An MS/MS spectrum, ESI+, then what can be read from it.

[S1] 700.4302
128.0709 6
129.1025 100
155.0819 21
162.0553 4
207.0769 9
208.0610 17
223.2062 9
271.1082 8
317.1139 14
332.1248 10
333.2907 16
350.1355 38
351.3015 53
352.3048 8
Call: Small ions: 129.1025 C6H13N2O+, 128.0709 C6H10NO2+. Eluted at 7.8 min.

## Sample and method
Sample origin: Streptomyces sp.
Mass spectrometer: Q Exactive
Sample metadata: material: culture extract; method: C18 reversed phase, positive mode DDA, Q Exactive; time: 14 days; extract: methanol; medium: ISP-2 agar
Project: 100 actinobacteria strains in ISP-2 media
